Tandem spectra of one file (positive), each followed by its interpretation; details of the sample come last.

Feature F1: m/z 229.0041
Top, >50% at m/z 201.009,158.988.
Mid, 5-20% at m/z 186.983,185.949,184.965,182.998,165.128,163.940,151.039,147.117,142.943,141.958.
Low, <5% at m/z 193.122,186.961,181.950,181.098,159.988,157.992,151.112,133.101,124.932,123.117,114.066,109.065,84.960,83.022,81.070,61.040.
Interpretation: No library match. No formula scored well. Mass differences fit CO to 201.009. RT 10 s.

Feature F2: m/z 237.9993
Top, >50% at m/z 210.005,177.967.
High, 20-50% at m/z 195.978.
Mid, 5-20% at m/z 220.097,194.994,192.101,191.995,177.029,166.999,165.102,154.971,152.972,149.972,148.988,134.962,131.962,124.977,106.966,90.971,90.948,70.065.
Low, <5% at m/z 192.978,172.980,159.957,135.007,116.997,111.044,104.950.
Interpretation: Likely inorganic or metal-containing ion. RT 11 s.

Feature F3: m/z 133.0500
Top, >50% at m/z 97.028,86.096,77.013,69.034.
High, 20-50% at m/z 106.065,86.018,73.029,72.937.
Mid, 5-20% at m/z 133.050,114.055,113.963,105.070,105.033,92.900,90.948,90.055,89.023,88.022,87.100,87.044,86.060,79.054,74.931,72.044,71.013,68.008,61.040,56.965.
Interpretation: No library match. No formula scored well. Mass differences fit 2 H2O to 97.028, CH2O2 to 87.044, C2H4O2 to 73.029, CH2O2 + H2O to 69.034. Small ions: 89.023 C3H5O3+, 87.044 C4H7O2+, 79.054 C6H7+, 73.029 C3H5O2+, 72.044 C3H6NO+, 71.013 C3H3O2+, 69.034 C4H5O+. RT 12 s.

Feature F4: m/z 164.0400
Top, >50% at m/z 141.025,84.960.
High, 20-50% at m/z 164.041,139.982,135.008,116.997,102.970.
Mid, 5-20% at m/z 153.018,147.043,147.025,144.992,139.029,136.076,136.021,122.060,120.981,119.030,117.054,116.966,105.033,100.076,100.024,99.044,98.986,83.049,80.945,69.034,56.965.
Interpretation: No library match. No formula scored well. Mass differences fit CH2O2 + H2O to 100.024. RT 13 s.

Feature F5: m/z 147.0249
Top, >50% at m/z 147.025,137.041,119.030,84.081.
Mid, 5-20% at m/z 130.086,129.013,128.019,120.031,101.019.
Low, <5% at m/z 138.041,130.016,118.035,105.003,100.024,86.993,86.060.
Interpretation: Reads as magnesium adduct ion (MgC2H7N2O4+). RT 13 s.

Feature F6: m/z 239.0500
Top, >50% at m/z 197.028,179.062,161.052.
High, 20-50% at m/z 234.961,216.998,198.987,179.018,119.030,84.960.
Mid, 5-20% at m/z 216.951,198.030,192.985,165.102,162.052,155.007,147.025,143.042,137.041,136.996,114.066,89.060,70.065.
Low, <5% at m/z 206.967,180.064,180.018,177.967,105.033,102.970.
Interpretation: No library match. No formula scored well. Small ions: 70.065 C4H8N+. Often a marker: 70.065 (proline immonium); isomers are possible. RT 13 s.

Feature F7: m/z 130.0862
Top, >50% at m/z 84.081 [C5H10N+].
High, 20-50% at m/z 130.086 [C6H12NO2+ precursor],84.044 [C4H6NO+].
Low, <5% at m/z 120.032,119.030,107.001,102.022,98.024,85.084,85.065.
Interpretation: Tentatively Pipecolic acid, O=C(O)C1CCCCN1 (C6H11NO2, [M+H]+). Class: Carboxylic acids and derivatives. RT 14 s.
Possible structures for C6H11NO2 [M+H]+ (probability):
- 0.69 Pipecolic acid, O=C(O)C1CCCCN1
- 0.31 other

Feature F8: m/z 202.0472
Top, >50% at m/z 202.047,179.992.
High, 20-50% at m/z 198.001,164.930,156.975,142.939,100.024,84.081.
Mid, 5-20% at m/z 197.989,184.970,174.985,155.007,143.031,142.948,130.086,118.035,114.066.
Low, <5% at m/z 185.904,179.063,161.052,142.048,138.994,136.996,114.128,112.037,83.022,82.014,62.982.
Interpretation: Tentative composition C9H9NNaO3+. Another ion of the same compound would help confirm this. Some main peaks are unassigned, so the spectrum may be mixed. RT 14 s.

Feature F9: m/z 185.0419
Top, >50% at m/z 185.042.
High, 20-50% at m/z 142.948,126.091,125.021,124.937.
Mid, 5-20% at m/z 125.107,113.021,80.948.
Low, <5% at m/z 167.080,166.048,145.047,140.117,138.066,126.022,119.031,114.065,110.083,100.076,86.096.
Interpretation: Tentative composition C6H10NaO5+. A better scan would help confirm this. RT 15 s.

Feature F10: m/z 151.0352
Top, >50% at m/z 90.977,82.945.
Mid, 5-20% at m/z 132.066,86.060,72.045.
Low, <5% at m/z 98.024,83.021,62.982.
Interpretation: Reads as magnesium adduct ion (MgC5H7N2O2+). A better scan would help confirm this. RT 15 s.

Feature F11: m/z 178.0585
Top, >50% at m/z 178.059 [C6H9N3NaO2+ precursor].
High, 20-50% at m/z 136.048 [C4H7N3NaO+],133.037 [C5H6N2NaO+].
Mid, 5-20% at m/z 120.987,120.003,62.982.
Low, <5% at m/z 161.052,160.097,160.048 [C6H7N3NaO+],159.998,155.006,137.068,137.052,136.996,135.003,134.019,131.101,118.971,118.086,118.046,80.948,60.081.
Interpretation: [M+Na]+ of C6H9N3O2, probably histidine, NC(Cc1c[nH]cn1)C(=O)O. Class: Carboxylic acids and derivatives. RT 16 s.
Possible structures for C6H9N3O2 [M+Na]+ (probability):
- 0.78 histidine, NC(Cc1c[nH]cn1)C(=O)O
- 0.03 NC(Cc1cn2n1C2)C(=O)O
- 0.19 other

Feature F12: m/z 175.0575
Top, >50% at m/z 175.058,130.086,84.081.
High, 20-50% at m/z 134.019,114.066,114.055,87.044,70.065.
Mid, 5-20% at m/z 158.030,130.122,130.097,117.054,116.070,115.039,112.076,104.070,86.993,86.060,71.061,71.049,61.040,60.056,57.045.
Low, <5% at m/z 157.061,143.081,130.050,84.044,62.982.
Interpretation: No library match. No formula scored well. Small ions: 114.066 C4H8N3O+, 71.061 C3H7N2+, 70.065 C4H8N+, 57.045 C2H5N2+. Often a marker: 70.065 (proline immonium); isomers are possible. RT 16 s.

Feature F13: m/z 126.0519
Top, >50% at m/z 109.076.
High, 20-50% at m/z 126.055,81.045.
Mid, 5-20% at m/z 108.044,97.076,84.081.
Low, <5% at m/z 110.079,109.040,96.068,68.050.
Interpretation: The ion is C6H8NO2+. RT 17 s.

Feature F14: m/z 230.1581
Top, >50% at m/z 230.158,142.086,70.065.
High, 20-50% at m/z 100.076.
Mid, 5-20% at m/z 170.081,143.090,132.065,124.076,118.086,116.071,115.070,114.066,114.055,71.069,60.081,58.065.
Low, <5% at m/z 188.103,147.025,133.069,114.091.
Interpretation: The ion is C11H21N2O3+. What was isolated is the M+1 isotope of that ion. RT 17 s.

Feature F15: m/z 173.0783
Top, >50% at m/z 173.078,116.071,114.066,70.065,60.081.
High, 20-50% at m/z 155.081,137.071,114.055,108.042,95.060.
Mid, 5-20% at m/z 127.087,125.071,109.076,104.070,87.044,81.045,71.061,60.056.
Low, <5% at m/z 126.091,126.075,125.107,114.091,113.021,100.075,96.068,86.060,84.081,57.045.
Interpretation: Likely inorganic or metal-containing ion. A better scan would help confirm this. RT 18 s.

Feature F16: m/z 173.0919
Top, >50% at m/z 116.070 [C5H10NO2+],70.065 [C4H8N+].
High, 20-50% at m/z 173.092 [C7H13N2O3+ precursor],114.055 [C5H8NO2+].
Mid, 5-20% at m/z 127.086 [C6H11N2O+],60.081 [C3H10N+].
Low, <5% at m/z 155.081,137.071,128.107,126.091,117.074,109.076,108.042,95.060,71.049,60.056.
Interpretation: Likely Glycyl-L-proline, NCC(=O)N1CCCC1C(=O)O or a close isomer (C7H12N2O3, [M+H]+). Class: Carboxylic acids and derivatives. RT 19 s.
Possible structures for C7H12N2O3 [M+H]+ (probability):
- 0.86 Glycyl-L-proline, NCC(=O)N1CCCC1C(=O)O
- 0.14 other

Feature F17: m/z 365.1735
Top, >50% at m/z 365.174 [C15H29N2O6S+ precursor],185.081 [C9H13O4+],85.028 [C4H5O2+].
Mid, 5-20% at m/z 192.024,144.102 [C7H14NO2+],132.987 [C2HN2O5+],130.086 [C6H12NO2+],114.066,83.049 [C5H7O+],60.081 [C3H10N+].
Low, <5% at m/z 278.141,267.131,234.043,221.003,219.133,217.053,217.017,208.063,191.038,189.014,186.084,170.092,137.060,116.992,104.992,86.096,86.032,62.982.
Interpretation: C15H29N2O6S+; most likely C15H28N2O6S as [M+H]+. No structure assigned. RT 22 s.
Possible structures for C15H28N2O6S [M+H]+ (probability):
- 0.12 CC(SCC(N)C(=O)O)C(C)C(=O)OC(CC(=O)[O-])C[N+](C)(C)C (in silico)
- 0.88 other

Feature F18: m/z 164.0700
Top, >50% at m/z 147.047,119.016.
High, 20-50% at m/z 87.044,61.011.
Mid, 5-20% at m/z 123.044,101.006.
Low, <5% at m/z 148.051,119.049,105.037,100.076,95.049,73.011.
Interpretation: Tentative composition C9H10NO2+. Another ion of the same compound would help confirm this. RT 23 s.

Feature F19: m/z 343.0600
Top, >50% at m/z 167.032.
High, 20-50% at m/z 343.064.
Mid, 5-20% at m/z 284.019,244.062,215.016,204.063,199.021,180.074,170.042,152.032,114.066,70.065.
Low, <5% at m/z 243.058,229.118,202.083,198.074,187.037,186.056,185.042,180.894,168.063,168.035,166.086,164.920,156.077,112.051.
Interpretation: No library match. No formula scored well. Small ions: 114.066 C4H8N3O+, 70.065 C4H8N+. RT 24 s.

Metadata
Species: Homo sapiens
Instrument: Q Exactive
Preparation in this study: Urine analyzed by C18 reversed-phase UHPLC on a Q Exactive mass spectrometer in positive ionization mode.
Material: urine
Clinical group: healthy
Method: C18 RP-UHPLC positive mode, Q Exactive
Project: SEED Grants - - Urine
Keywords: GNPS, Urine, SEED Grants, Metabolomics
MassIVE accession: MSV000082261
